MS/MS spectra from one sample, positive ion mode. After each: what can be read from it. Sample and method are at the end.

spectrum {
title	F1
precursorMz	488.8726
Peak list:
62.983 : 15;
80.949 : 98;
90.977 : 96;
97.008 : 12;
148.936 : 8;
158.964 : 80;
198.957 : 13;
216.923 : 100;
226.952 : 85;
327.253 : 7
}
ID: Likely inorganic or metal-containing ion. Elutes at 19.3 min. Energy setting: 27.5.

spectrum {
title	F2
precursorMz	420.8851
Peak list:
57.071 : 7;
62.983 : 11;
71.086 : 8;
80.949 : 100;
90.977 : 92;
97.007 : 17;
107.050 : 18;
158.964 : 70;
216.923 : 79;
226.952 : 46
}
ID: Likely inorganic or metal-containing ion. Elutes at 19.3 min. Energy setting: 27.5.

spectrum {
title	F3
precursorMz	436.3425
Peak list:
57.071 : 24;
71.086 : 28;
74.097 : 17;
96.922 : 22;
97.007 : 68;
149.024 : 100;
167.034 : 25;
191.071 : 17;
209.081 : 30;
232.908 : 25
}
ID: C26H46NO4+; most likely C26H42O4 as [M+NH4]+. No structure assigned. Elutes at 19.4 min. Energy setting: 27.5.
Candidates for C26H42O4 [M+NH4]+, with the chance of each: 26% Diisononyl phthalate, CC(C)CCCCCCOC(=O)c1ccccc1C(=O)OCCCCCCC(C)C; 6% 3-O-pentadecyl 1-O-propyl benzene-1,3-dicarboxylate, CCCCCCCCCCCCCCCOC(=O)c1cccc(C(=O)OCCC)c1; 4% Dinonyl phthalate, CCCCCCCCCOC(=O)c1ccccc1C(=O)OCCCCCCCCC; 4% bis(2-ethylheptyl) benzene-1,2-dicarboxylate, CCCCCC(CC)COC(=O)c1ccccc1C(=O)OCC(CC)CCCCC; 60% not listed

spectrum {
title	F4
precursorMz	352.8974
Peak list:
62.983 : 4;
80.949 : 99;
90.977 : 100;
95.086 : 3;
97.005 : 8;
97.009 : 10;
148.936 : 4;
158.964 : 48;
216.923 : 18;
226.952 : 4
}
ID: Likely inorganic or metal-containing ion. Elutes at 19.3 min. Energy setting: 27.5.

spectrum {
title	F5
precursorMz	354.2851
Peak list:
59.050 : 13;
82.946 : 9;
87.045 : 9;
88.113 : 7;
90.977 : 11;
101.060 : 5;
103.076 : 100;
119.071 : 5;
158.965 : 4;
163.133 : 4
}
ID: [M+NH4]+ of C17H36O6; best candidate, uncertain: CCCCOCCOCCOCOCCOCCOCCCC. Elutes at 19.4 min. Energy setting: 27.5.
Candidates for C17H36O6 [M+NH4]+, with the chance of each: 61% CCCCOCCOCCOCOCCOCCOCCCC; 39% not listed

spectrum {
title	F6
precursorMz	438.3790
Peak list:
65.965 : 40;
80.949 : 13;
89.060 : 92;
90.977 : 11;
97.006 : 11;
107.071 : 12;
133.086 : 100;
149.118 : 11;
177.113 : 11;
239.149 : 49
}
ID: C23H52NO6+; most likely C23H48O6 as [M+NH4]+. No structure assigned. Elutes at 19.3 min. Energy setting: 27.5.
Candidates for C23H48O6 [M+NH4]+, with the chance of each: 20% 2-[2-[2-[2-(2-tridecoxyethoxy)ethoxy]ethoxy]ethoxy]ethanol, CCCCCCCCCCCCCOCCOCCOCCOCCOCCO; 8% CCCCCCCCCCCC(C)OCCOCCOCCOCCOCCO (in silico); 72% not listed

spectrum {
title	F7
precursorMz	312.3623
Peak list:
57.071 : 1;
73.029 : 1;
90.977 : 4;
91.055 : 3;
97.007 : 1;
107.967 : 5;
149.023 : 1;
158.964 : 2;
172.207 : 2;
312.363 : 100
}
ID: Ion formula probably C21H46N+. This scan alone may not settle the call. Elutes at 19.3 min. Energy setting: 27.5.

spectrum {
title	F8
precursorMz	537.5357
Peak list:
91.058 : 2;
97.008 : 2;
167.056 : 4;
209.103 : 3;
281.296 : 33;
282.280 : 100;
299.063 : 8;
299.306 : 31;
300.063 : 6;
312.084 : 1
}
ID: Likely N-[2-(hexadecanoylamino)ethyl]hexadecanamide, CCCCCCCCCCCCCCCC(=O)NCCNC(=O)CCCCCCCCCCCCCCC or a close isomer (C34H68N2O2, [M+H]+). Elutes at 19.3 min. Energy setting: 27.5.
Candidates for C34H68N2O2 [M+H]+, with the chance of each: 73% N-[2-(hexadecanoylamino)ethyl]hexadecanamide, CCCCCCCCCCCCCCCC(=O)NCCNC(=O)CCCCCCCCCCCCCCC; 4% 2-hexyl-N-[2-(2-hexyldecanoylamino)ethyl]decanamide, CCCCCCCCC(CCCCCC)C(=O)NCCNC(=O)C(CCCCCC)CCCCCCCC; 23% not listed

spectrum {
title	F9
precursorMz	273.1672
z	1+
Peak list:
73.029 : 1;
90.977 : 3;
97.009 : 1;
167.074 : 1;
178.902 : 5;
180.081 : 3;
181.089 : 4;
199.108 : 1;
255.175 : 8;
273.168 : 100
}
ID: The ion is C12H26NaO5+. This ion alone may not settle the call. Elutes at 19.3 min. Energy setting: 27.5.

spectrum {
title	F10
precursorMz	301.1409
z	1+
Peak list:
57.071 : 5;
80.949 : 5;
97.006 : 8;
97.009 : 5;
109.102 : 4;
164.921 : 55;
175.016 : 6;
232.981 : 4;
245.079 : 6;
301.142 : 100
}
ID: Neutral losses: C4H8 to 245.079. The ion is C16H22NaO4+. This ion alone may not settle the call. Elutes at 19.3 min. Energy setting: 27.5.

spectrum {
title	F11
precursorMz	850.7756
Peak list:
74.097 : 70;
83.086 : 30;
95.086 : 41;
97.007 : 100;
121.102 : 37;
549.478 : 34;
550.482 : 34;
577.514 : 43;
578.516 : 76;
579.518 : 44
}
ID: Ion formula probably C53H102NO6+. The selected precursor is its M+2 isotope peak. Elutes at 19.3 min. Energy setting: 27.5.

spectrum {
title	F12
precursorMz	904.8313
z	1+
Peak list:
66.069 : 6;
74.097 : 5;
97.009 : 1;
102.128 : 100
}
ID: Ion formula probably C57H110NO6+. This scan alone may not settle the call. Elutes at 19.3 min. Energy setting: 27.5.

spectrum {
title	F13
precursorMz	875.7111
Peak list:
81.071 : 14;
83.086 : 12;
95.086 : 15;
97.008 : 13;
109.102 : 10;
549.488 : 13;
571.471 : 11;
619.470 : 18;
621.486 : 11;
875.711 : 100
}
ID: Ion formula probably C55H96NaO6+. This scan alone may not settle the call. The spectrum may be mixed. Elutes at 19.3 min. Energy setting: 27.5.

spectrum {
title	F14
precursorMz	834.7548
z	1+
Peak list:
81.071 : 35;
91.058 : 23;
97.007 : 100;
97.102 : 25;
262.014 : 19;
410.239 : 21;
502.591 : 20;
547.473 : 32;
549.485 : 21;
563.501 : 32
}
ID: Ion formula probably C52H100NO6+. Elutes at 19.3 min. Energy setting: 27.5.

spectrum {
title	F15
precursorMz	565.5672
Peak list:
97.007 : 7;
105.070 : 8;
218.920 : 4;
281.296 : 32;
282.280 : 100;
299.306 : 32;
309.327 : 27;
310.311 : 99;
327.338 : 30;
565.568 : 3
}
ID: Likely N-[2-(hexadecanoylamino)ethyl]octadecanamide, CCCCCCCCCCCCCCCCCC(=O)NCCNC(=O)CCCCCCCCCCCCCCC or a close isomer (C36H72N2O2, [M+H]+). Elutes at 19.4 min. Energy setting: 27.5.
Candidates for C36H72N2O2 [M+H]+, with the chance of each: 72% N-[2-(hexadecanoylamino)ethyl]octadecanamide, CCCCCCCCCCCCCCCCCC(=O)NCCNC(=O)CCCCCCCCCCCCCCC; 28% not listed

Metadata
Organism or sample type: Homo sapiens
Acquired on: Thermo Q Exactive Orbitrap
Preparation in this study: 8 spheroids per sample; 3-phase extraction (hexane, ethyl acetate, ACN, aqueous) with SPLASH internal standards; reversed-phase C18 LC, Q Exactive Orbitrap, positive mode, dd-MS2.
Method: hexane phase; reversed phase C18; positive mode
Time: day 6
Treatment: adipogenic differentiation cocktail
Strain: TERT-hWA
Material: Adipocyte spheroids
Extract: hexane phase
Project: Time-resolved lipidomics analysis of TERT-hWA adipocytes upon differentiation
